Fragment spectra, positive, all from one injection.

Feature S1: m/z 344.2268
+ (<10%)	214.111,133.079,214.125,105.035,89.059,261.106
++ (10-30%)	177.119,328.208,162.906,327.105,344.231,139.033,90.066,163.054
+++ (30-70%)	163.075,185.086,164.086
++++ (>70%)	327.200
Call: Composition C14H34NO8+; not identified further. A better scan would help confirm this. Retention time: 2.3 min.

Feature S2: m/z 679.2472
+ (<10%)	244.124 [C9H18N5OS+],337.041,423.129,475.212,163.079 [C7H15O2S+],338.064,345.975,592.069,257.130,485.067 [C23H13N6O5S+],675.180
++ (10-30%)	367.132,366.132,338.113,376.090,449.145
++++ (>70%)	337.102,365.137
Call: Tentative composition C35H35N8O5S+. A better scan would help confirm this. (p = 0.61). Retention time: 2.3 min.
Chance of each structure for C35H34N8O5S [M+H]+: [C-]#[N+]C(=Cc1cc2c(s1)-c1ccc(N(C)CCOC(=O)NCc3ccc(COc4nc(N)nc5nc[nH]c45)cc3)cc1C2(C)C)C(=O)OC: 0.21; COC(=O)C(C#N)=Cc1cc2c(s1)-c1ccc(N(C)CCOC(=O)NCc3ccc(COc4nc(N)nc5nc[nH]c45)cc3)cc1C2(C)C: 0.06; none of these: 0.73

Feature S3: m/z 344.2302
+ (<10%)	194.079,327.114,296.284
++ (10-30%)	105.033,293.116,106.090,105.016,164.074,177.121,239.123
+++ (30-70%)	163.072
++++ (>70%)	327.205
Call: Tentative composition C14H34NO8+. A better scan would help confirm this. Retention time: 2.3 min.

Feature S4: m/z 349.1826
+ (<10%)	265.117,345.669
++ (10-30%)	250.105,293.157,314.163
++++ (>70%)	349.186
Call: Tentative composition C14H30NaO8+. Another ion of the same compound would help confirm this. Retention time: 2.3 min.

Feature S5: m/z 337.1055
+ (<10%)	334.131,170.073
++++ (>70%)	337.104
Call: Tentative composition C18H18NaO5+. Another ion of the same compound would help confirm this. Retention time: 2.3 min.

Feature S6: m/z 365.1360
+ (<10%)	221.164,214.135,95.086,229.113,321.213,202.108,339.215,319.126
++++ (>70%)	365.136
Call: Tentative composition C20H22NaO5+. Another ion of the same compound would help confirm this. Retention time: 2.4 min.

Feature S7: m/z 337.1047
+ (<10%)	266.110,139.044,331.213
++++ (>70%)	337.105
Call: Composition C18H18NaO5+; not identified further. Another ion of the same compound would help confirm this. Retention time: 2.4 min.

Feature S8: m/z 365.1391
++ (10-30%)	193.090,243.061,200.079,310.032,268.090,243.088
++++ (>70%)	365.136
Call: Tentative composition C20H22NaO5+. Another ion of the same compound would help confirm this. Retention time: 2.4 min.

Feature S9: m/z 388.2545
+ (<10%)	89.063,116.076,236.124,329.117,117.910,339.213,207.134,131.050 [C9H7O+],296.135
++ (10-30%)	133.090,177.111 [C8H17O4+],266.165
+++ (30-70%)	388.258 [C16H38NO9+ (precursor)],372.228
++++ (>70%)	371.229 [C16H35O9+]
Call: Tentative composition C16H38NO9+. Another ion of the same compound would help confirm this. (p = 0.77). Retention time: 2.5 min.

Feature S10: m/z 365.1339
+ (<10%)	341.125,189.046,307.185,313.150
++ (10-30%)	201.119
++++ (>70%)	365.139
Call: Composition C20H22NaO5+; not identified further. Another ion of the same compound would help confirm this. Retention time: 2.5 min.

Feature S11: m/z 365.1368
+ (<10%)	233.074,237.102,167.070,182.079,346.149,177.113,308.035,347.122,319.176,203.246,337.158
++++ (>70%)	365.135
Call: Composition C20H22NaO5+; not identified further. Another ion of the same compound would help confirm this. Retention time: 2.5 min.

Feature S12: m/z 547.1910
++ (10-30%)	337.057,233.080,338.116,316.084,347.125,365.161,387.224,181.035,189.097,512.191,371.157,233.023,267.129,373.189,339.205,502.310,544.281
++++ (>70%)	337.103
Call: Mass differences fit C6H8O6 to 371.157. Formula candidates: C26H31N2O11+ 0.12. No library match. Retention time: 2.6 min.

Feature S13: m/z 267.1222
+ (<10%)	187.064,157.062,159.068,189.092 [C12H13O2+],206.103,219.056,231.102 [C14H15O3+],221.129
++ (10-30%)	249.083,250.119,219.098
++++ (>70%)	249.111 [C14H17O4+]
Call: Tentative composition C14H19O5+. (p = 0.57). Retention time: 2.7 min.

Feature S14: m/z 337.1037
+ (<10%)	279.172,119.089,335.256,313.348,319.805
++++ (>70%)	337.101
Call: Tentative composition C18H18NaO5+. Another ion of the same compound would help confirm this. Retention time: 2.8 min.

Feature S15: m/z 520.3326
+ (<10%)	337.098,503.210,167.076,350.194,307.101,178.102,460.154,345.126,381.956,503.179,239.147 [C10H23O6+],504.257,326.207
++ (10-30%)	133.083
+++ (30-70%)	503.306 [C22H47O12+],177.115,504.306 [C21H46NO12+]
++++ (>70%)	520.334 [C22H50NO12+ (precursor)]
Call: Tentative composition C22H50NO12+. (p = 0.74). Retention time: 2.8 min.

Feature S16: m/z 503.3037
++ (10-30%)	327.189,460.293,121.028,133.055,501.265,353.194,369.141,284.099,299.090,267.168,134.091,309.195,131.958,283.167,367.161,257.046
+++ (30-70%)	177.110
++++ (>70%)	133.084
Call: Composition C22H47O12+; not identified further. A better scan would help confirm this. Some main peaks are unassigned, so the spectrum may be mixed. Retention time: 2.8 min.

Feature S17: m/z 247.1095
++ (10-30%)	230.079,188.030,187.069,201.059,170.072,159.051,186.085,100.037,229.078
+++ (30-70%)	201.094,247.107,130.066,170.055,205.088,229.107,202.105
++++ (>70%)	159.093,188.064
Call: Composition C13H15N2O3+; not identified further. A better scan would help confirm this. Some main peaks are unassigned, so the spectrum may be mixed. Retention time: 2.8 min.

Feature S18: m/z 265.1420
+ (<10%)	199.031
++ (10-30%)	218.155,176.040,219.081,109.070
++++ (>70%)	249.110 [C14H17O4+]
Call: Tentative composition C15H21O4+. A better scan would help confirm this. (p = 0.86). Retention time: 2.8 min.

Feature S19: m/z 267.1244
+ (<10%)	198.143,219.101,249.068,205.086,232.102,93.068 [C7H9+]
++ (10-30%)	187.067,250.089,189.049,153.056,237.113 [C14H13N4+],161.063,171.078,174.051,251.050,243.007
+++ (30-70%)	250.113
++++ (>70%)	249.114 [C15H13N4+]
Call: Tentatively fepitrizol, Cn1nc(-c2cccnc2)nc1-c1ccccc1CO (C15H14N4O, [M+H]+). A better scan would help confirm this. (p = 0.66). Retention time: 2.9 min.
Chance of each structure for C15H14N4O [M+H]+: fepitrizol, Cn1nc(-c2cccnc2)nc1-c1ccccc1CO: 0.66; none of these: 0.34

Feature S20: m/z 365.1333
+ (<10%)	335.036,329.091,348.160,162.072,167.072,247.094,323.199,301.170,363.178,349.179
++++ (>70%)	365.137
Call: Tentative composition C20H22NaO5+. Another ion of the same compound would help confirm this. Retention time: 2.9 min.

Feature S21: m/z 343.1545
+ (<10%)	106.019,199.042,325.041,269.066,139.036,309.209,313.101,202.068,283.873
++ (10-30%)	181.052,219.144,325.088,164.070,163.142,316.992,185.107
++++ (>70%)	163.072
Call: Composition C20H23O5+; not identified further. A better scan would help confirm this. Some main peaks are unassigned, so the spectrum may be mixed. Retention time: 2.9 min.

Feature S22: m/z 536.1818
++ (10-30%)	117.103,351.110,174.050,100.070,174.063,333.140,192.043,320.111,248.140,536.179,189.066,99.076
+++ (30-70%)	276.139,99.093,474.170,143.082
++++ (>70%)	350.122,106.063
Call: Small ions: 117.103 C5H13N2O+, 99.093 C5H11N2+. Formula: undetermined. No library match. Retention time: 3.0 min.

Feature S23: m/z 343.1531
+ (<10%)	106.042,341.190,164.080,137.057,181.038,199.060 [C9H11O5+],182.052,171.079 [C12H11O+],107.084 [C8H11+],221.104,165.076 [C6H13O5+],181.014 [C8H5O5+],313.209,287.143,163.000
++ (10-30%)	105.029,185.120
++++ (>70%)	163.076 [C10H11O2+]
Call: Likely Di(propylene glycol) dibenzoate, CC(COCC(C)OC(=O)c1ccccc1)OC(=O)c1ccccc1 or a close isomer (C20H22O5, [M+H]+). (p = 0.74). Retention time: 3.0 min.
Chance of each structure for C20H22O5 [M+H]+: Di(propylene glycol) dibenzoate, CC(COCC(C)OC(=O)c1ccccc1)OC(=O)c1ccccc1: 0.43; 2-(2-benzoyloxypropoxy)propyl benzoate, CC(COC(=O)c1ccccc1)OCC(C)OC(=O)c1ccccc1: 0.05; none of these: 0.52

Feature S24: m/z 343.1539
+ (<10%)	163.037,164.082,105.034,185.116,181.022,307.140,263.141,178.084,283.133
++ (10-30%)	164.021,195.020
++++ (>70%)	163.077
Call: Composition C20H23O5+; not identified further. A better scan would help confirm this. Some main peaks are unassigned, so the spectrum may be mixed. Retention time: 3.0 min.

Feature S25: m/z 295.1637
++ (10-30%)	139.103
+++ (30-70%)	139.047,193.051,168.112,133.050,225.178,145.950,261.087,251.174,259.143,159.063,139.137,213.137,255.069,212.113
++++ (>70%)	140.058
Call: Mass differences fit 2 H2O to 259.143, CO2 to 251.174. Formula: undetermined. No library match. Retention time: 3.0 min.

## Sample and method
Source: Homo sapiens
Mass spectrometer: maXis
Preparation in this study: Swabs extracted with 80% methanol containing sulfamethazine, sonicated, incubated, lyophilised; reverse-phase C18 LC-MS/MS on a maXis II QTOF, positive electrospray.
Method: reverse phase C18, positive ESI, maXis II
Treatment: decomposition of donor body outdoors
Extract: 80% methanol
Material: skin swab
Clinical group: deceased
Title: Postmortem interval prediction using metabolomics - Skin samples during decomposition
